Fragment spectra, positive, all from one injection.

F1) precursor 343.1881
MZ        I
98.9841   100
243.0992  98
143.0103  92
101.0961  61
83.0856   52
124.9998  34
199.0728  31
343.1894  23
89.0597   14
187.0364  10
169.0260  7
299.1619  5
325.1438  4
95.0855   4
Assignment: [M+H]+ of C14H31O7P; best candidate, uncertain: bis(2-butoxyethyl) 2-hydroxyethyl phosphate, CCCCOCCOP(=O)(OCCO)OCCOCCCC. Class: Organic phosphoric acids and derivatives. Estimated probability 0.63. RT = 492 s.
Annotated peaks: 343.1894 = precursor; 299.1619 = C12H28O6P+ (loss of C2H4O); 243.0992 = C8H20O6P+ (loss of C6H12O); 199.0728 = C6H16O5P+ (loss of C8H16O2); 187.0364 = C4H12O6P+ (loss of C10H20O); 169.0260 = C4H10O5P+ (loss of C10H22O2); 143.0103 = C2H8O5P+; 124.9998 = C2H6O4P+; 101.0961 = C6H13O+; 98.9841 = H4O4P+; 95.0855 = C7H11+; 89.0597 = C4H9O2+; 83.0856 = C6H11+
Candidates for C14H31O7P [M+H]+, with the chance of each: bis(2-butoxyethyl) 2-hydroxyethyl phosphate, CCCCOCCOP(=O)(OCCO)OCCOCCCC: 0.63; CCCCOCCOCCOP(=O)(O)OCCOCCCC (in silico): 0.05; something else: 0.32

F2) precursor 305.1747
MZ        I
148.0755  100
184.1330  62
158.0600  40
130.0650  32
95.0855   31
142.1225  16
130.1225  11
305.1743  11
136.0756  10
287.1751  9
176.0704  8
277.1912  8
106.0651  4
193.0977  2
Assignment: The ion is C18H25O4+. A better scan would help confirm this. Some main peaks are unassigned, so the spectrum may be mixed. RT = 493 s

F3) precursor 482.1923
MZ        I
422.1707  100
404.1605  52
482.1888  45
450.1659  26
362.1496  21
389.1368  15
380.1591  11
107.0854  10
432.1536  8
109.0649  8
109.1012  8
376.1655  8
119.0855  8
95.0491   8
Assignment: Ion C25H28N3O7+, likely [M+H]+ of C25H27N3O7; structure open. Estimated probability 0.88. RT = 494 s.
Annotated peaks: 482.1888 = precursor; 450.1659 = C24H24N3O6+ (loss of CH4O); 432.1536 = C24H22N3O5+ (loss of CH6O2); 422.1707 = C23H24N3O5+ (loss of C2H4O2); 404.1605 = C23H22N3O4+ (loss of C2H6O3); 380.1591 = C21H22N3O4+ (loss of C4H6O3); 376.1655 = C22H22N3O3+ (loss of C3H6O4); 362.1496 = C21H20N3O3+ (loss of C4H8O4); 119.0855 = C9H11+; 109.1012 = C8H13+; 109.0649 = C7H9O+; 107.0854 = C8H11+; 95.0491 = C6H7O+

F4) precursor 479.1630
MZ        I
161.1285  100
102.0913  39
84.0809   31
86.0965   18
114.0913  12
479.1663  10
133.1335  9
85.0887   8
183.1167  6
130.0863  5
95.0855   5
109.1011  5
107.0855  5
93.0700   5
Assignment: Fragments with one fitting formula: 161.1285 C7H17N2O2+, 133.1335 C6H17N2O+, 130.0863 C6H12NO2+, 114.0913 C6H12NO+, 102.0913 C5H12NO+, 86.0965 C5H12N+, 84.0809 C5H10N+. Ranked ion formulas (unconfirmed): C26H27N2O5S+, score 0.16. RT = 497 s

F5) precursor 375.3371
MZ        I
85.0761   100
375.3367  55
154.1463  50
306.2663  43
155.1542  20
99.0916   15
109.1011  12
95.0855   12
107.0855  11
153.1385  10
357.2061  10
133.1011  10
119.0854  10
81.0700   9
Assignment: Best ion formula, uncertain: C24H43N2O+. Estimated probability 0.58. RT = 501 s.
Annotated peaks: 375.3367 = precursor; 306.2663 = C19H34N2O+•; 155.1542 = C9H19N2+; 153.1385 = C9H17N2+; 119.0854 = C9H11+; 109.1011 = C8H13+; 107.0855 = C8H11+; 99.0916 = C5H11N2+; 95.0855 = C7H11+; 85.0761 = C4H9N2+; 81.0700 = C6H9+

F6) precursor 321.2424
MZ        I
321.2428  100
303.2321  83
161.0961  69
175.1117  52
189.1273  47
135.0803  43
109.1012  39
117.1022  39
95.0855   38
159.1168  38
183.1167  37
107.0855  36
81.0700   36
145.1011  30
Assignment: Ion C20H33O3+, likely [M+H]+ of C20H32O3; structure open. Estimated probability 0.77. RT = 502 s.
Annotated peaks: 321.2428 = precursor; 303.2321 = C20H31O2+ (loss of H2O); 189.1273 = C13H17O+ (loss of C7H16O2); 175.1117 = C12H15O+ (loss of C8H18O2); 161.0961 = C11H13O+ (loss of C9H20O2); 159.1168 = C12H15+ (loss of C8H18O3); 145.1011 = C11H13+ (loss of C9H20O3); 135.0803 = C9H11O+ (loss of C11H22O2); 109.1012 = C8H13+; 107.0855 = C8H11+; 95.0855 = C7H11+; 81.0700 = C6H9+

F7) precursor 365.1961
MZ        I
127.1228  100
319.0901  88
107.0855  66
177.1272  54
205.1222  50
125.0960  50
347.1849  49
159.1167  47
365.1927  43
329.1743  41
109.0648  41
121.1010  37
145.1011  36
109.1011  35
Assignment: Ion C20H29O6+, likely [M+H]+ of C20H28O6; structure open. Estimated probability 0.94. RT = 504 s.
Annotated peaks: 365.1927 = precursor; 347.1849 = C20H27O5+ (loss of H2O); 329.1743 = C20H25O4+ (loss of 2 H2O); 205.1222 = C13H17O2+ (loss of C7H12O4); 177.1272 = C12H17O+ (loss of C8H12O5); 159.1167 = C12H15+; 145.1011 = C11H13+; 125.0960 = C8H13O+; 109.1011 = C8H13+; 109.0648 = C7H9O+; 107.0855 = C8H11+

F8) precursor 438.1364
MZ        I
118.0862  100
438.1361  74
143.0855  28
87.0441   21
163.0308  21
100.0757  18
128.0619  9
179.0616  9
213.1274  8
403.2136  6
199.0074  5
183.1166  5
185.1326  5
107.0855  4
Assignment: Fragments with one fitting formula: 143.0855 C11H11+, 118.0862 C5H12NO2+, 100.0757 C5H10NO+, 87.0441 C4H7O2+. RT = 504 s

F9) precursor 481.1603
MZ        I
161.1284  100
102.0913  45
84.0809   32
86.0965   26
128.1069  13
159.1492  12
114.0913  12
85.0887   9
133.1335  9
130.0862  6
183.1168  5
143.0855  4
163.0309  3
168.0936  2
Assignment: Ranked ion formulas (unconfirmed): C25H25N2O8+, score 0.58. If C25H25N2O8+: fragments: 183.1168 C14H15+, 130.0862 C6H12NO2+, 128.1069 C7H14NO+, 114.0913 C6H12NO+, 102.0913 C5H12NO+, 86.0965 C5H12N+, 84.0809 C5H10N+. RT = 506 s

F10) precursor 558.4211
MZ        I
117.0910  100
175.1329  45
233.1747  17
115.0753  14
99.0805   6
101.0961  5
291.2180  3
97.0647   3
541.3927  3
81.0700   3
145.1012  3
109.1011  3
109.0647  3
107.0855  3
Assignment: [M+NH4]+ of C27H56O10; best candidate, uncertain: PPG (9), CC(O)COC(C)COC(C)COC(C)COC(C)COC(C)COC(C)COC(C)COC(C)CO. Class: Organooxygen compounds. Estimated probability 0.65. RT = 509 s.
Annotated peaks: 233.1747 = C12H25O4+; 175.1329 = C9H19O3+; 117.0910 = C6H13O2+; 115.0753 = C6H11O2+; 101.0961 = C6H13O+; 99.0805 = C6H11O+
Candidates for C27H56O10 [M+NH4]+, with the chance of each: PPG (9), CC(O)COC(C)COC(C)COC(C)COC(C)COC(C)COC(C)COC(C)COC(C)CO: 0.65; something else: 0.35

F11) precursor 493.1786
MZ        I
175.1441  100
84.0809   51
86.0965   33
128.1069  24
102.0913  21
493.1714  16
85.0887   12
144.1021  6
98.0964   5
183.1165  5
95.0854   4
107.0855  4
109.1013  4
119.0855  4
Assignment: Fragments with one fitting formula: 144.1021 C7H14NO2+, 128.1069 C7H14NO+, 102.0913 C5H12NO+, 86.0965 C5H12N+, 84.0809 C5H10N+. Ranked ion formulas (unconfirmed): C18H29N4O12+, score 0.11; C27H29N2O5S+, score 0.09. RT = 509 s

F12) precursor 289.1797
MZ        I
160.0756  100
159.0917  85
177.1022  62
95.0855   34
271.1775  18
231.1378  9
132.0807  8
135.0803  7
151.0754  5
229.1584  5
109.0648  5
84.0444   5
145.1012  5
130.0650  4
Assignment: The ion is C18H25O3+. A better scan would help confirm this. Some main peaks are unassigned, so the spectrum may be mixed. RT = 510 s

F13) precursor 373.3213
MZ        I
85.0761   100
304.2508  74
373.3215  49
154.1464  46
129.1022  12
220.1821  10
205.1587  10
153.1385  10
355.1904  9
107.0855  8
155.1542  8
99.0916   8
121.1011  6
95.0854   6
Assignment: Ranked ion formulas (unconfirmed): C24H41N2O+, score 0.64. Top candidate: [M+H]+ of C24H40N2O. If C24H41N2O+: assigned ions: 205.1587 C14H21O+, 155.1542 C9H19N2+, 153.1385 C9H17N2+, 129.1022 C6H13N2O+, 107.0855 C8H11+, 99.0916 C5H11N2+, 95.0854 C7H11+, 85.0761 C4H9N2+. RT = 512 s

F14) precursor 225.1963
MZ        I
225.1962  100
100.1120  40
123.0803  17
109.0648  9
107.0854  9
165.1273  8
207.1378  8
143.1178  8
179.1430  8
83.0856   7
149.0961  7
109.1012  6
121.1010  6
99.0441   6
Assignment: Ion C13H25N2O+, likely [M+H]+ of C13H24N2O; structure open. Estimated probability 0.86. RT = 513 s.
Annotated peaks: 225.1962 = precursor; 179.1430 = C12H19O+ (loss of CH6N2); 165.1273 = C11H17O+ (loss of C2H8N2); 143.1178 = C7H15N2O+ (loss of C6H10); 123.0803 = C8H11O+ (loss of C5H14N2); 109.1012 = C8H13+ (loss of C5H12N2O); 109.0648 = C7H9O+ (loss of C6H16N2); 107.0854 = C8H11+ (loss of C5H14N2O); 100.1120 = C6H14N+ (loss of C7H11NO); 83.0856 = C6H11+ (loss of C7H14N2O)
Candidates for C13H24N2O [M+H]+, with the chance of each: Dicyclohexylurea, O=C(NC1CCCCC1)NC1CCCCC1: 0.17; something else: 0.83

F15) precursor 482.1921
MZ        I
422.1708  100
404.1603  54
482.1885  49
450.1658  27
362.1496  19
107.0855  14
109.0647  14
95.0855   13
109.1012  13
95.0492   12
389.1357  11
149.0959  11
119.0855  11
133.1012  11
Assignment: Ion C25H28N3O7+, likely [M+H]+ of C25H27N3O7; structure open. Estimated probability 0.87. RT = 517 s.
Annotated peaks: 482.1885 = precursor; 450.1658 = C24H24N3O6+ (loss of CH4O); 422.1708 = C23H24N3O5+ (loss of C2H4O2); 404.1603 = C23H22N3O4+ (loss of C2H6O3); 389.1357 = C22H19N3O4+•; 362.1496 = C21H20N3O3+ (loss of C4H8O4); 149.0959 = C10H13O+; 119.0855 = C9H11+; 109.1012 = C8H13+; 109.0647 = C7H9O+; 107.0855 = C8H11+; 95.0855 = C7H11+; 95.0492 = C6H7O+

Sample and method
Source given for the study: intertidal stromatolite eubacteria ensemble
Instrument: Q Exactive
This injection: method: C18 reverse phase, positive ESI, Q Exactive; setting: stromatolite barrage pool; site: S8; extract: methanol (100%); material: pool water (dissolved organic matter)
Title: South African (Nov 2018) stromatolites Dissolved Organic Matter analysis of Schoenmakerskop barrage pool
